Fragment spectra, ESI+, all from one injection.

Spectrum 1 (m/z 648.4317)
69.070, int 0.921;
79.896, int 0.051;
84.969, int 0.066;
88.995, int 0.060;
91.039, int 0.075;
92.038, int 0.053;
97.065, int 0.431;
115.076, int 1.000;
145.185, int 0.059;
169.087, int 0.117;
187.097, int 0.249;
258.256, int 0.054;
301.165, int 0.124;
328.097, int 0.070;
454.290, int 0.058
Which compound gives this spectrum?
Ion C33H62NO11+, likely [M+NH4]+ of C33H58O11; structure open. Confidence 0.75. Eluted at 8.5 min.
Peak formulas, by exact mass: 301.165 C15H25O6+; 187.097 C9H15O4+; 169.087 C9H13O3+; 115.076 C6H11O2+; 97.065 C6H9O+; 91.039 C3H7O3+; 69.070 C5H9+

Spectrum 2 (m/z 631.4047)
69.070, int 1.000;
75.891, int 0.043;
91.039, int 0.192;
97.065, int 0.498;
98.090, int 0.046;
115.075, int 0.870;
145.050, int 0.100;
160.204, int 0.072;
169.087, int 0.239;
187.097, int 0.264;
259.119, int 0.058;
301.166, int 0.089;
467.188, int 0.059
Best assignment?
Ion formula probably C33H59O11+. Another ion of the same compound would help confirm this. Confidence 0.84. Eluted at 8.6 min.
Peak formulas, by exact mass: 301.166 C15H25O6+; 187.097 C9H15O4+; 169.087 C9H13O3+; 145.050 C6H9O4+; 115.075 C6H11O2+; 97.065 C6H9O+; 91.039 C3H7O3+; 69.070 C5H9+

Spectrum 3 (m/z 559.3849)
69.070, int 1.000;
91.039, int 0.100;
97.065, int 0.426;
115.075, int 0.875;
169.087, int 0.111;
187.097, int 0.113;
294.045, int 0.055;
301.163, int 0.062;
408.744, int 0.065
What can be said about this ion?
Ion formula probably C30H55O9+. Confidence 0.51. Eluted at 8.5 min.
Peak formulas, by exact mass: 187.097 C9H15O4+; 169.087 C9H13O3+; 115.075 C6H11O2+; 97.065 C6H9O+; 91.039 C3H7O3+; 69.070 C5H9+

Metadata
Organism or sample type: Rattus norvegicus
MS platform: Q Exactive
Preparation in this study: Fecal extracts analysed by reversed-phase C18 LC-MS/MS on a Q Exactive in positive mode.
Run details: treatment: control diet; material: feces; setting: chronic disruption of rhythms
Study: ONR Primary - Rat - fecal
Accession: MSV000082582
